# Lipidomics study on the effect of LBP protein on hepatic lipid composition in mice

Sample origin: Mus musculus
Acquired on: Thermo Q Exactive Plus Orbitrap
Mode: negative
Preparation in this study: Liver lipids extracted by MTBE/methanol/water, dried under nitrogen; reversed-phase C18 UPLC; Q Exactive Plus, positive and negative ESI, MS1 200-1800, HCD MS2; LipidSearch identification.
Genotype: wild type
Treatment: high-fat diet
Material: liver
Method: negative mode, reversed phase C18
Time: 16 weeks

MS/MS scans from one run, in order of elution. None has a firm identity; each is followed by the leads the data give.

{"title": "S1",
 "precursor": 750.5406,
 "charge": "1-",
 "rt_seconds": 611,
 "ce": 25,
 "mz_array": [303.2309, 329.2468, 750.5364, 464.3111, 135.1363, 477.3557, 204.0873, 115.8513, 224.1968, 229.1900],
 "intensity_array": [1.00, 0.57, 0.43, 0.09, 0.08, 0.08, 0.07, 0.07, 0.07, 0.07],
 "assignment": ["C20H31O2-", "C22H33O2-", "precursor", "C23H47NO6P-", "", "", "", "", "", ""]}
Result: A weak lead: PE O-38:5, C43H78NO7P, [M-H]-. Confidence 0.67.

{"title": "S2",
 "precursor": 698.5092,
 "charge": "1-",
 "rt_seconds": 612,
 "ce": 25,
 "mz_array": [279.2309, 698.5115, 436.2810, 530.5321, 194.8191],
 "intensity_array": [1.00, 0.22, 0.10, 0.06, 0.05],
 "assignment": ["C18H31O2-", "precursor", "C21H43NO6P-", "", ""]}
Result: Ion C39H73NO7P-, likely [M-H]- of C39H74NO7P; structure open. Likely class: Glycerophospholipids. Confidence 0.89.

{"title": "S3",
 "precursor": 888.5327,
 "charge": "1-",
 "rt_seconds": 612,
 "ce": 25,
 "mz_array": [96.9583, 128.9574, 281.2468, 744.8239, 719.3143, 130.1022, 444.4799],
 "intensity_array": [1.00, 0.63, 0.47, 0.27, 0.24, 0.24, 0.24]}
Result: Ion formula probably C47H78F3NO9P-. This ion alone may not settle the call. Much of the strong signal is not assigned to this ion.

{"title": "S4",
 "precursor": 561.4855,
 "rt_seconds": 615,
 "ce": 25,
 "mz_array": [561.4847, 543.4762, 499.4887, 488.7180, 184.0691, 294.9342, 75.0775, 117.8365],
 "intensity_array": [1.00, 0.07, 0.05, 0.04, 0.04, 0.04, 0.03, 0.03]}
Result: Ion formula probably C36H65O4-.

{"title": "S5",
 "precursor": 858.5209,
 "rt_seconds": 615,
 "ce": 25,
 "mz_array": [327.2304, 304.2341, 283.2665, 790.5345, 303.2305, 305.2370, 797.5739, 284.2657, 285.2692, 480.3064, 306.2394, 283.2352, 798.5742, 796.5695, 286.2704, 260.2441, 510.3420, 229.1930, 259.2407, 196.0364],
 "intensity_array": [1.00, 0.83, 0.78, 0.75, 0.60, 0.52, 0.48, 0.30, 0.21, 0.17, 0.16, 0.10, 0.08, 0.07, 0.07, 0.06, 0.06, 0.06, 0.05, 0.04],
 "assignment": ["C22H31O2-", "", "", "C45H77NO8P- loss of CHNaO2", "C20H31O2-", "", "", "", "", "", "", "", "", "", "", "", "", "", "C19H31-", ""]}
Result: Likely the lipid PE 40:6 (C45H78NO8P, [M-H+HCOONa]-). This ion alone may not settle the call. Confidence 0.85.

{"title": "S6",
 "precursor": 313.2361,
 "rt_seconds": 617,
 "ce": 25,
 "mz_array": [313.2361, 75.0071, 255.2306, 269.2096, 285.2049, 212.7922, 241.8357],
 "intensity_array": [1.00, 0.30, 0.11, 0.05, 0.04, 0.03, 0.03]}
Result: Ion C18H33O4-, likely [M-H]- of C18H34O4; structure open.

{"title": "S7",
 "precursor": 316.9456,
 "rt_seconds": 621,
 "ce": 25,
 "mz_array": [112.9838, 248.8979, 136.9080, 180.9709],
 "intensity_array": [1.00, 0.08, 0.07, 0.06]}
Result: Likely inorganic or metal-containing ion. Confidence 0.80.

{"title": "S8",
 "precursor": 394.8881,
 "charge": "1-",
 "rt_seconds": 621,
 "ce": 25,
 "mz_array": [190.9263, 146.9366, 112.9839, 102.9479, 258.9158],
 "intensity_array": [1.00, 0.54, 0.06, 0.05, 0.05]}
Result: Likely inorganic or metal-containing ion. Confidence 0.80.

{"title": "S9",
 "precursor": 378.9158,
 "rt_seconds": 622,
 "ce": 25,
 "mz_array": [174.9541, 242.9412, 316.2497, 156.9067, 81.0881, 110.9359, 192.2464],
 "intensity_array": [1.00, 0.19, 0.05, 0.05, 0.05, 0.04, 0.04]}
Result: Likely inorganic or metal-containing ion. Confidence 0.65.

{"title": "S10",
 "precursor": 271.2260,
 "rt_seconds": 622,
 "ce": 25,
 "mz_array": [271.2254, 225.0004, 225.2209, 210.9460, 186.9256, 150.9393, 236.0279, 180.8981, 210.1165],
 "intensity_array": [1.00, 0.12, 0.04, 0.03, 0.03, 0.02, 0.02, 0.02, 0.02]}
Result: Ion formula C16H31O3-; adduct and structure open. This scan alone may not settle the call.

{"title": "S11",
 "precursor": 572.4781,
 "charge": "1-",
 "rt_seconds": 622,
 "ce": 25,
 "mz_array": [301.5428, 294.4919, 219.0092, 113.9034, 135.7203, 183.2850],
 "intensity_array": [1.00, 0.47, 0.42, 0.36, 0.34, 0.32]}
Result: Ion formula probably C34H67ClNO3-. This ion alone may not settle the call. Much of the strong signal is not assigned to this ion.

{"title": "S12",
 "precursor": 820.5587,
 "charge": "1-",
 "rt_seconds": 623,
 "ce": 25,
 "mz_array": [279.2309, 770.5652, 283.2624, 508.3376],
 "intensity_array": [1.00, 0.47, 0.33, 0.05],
 "assignment": ["C18H31O2-", "", "C18H35O2-", ""]}
Result: A weak lead: PC 36:2, C44H84NO8P, [M+Cl]-. Confidence 0.66.

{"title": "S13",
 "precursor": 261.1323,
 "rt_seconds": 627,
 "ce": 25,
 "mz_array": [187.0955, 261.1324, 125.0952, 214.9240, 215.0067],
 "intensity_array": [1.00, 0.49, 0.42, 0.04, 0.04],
 "assignment": ["C9H15O4- loss of C3H6O2", "precursor", "", "", ""]}
Result: Ion formula C12H21O6-; adduct and structure open. This scan alone may not settle the call. Confidence 0.94.

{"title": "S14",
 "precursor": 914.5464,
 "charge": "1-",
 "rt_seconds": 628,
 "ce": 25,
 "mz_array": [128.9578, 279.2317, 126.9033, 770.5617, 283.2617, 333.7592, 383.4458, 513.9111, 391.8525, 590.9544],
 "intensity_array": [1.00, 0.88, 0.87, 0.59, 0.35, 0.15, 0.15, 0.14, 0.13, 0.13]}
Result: Ion formula probably C49H80F3NO9P-. This ion alone may not settle the call. Much of the strong signal is not assigned to this ion.

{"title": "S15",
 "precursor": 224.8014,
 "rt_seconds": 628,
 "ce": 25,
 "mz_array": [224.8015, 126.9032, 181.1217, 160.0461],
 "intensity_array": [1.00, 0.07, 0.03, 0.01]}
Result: Likely inorganic or metal-containing ion. This scan alone may not settle the call. Confidence 0.78.
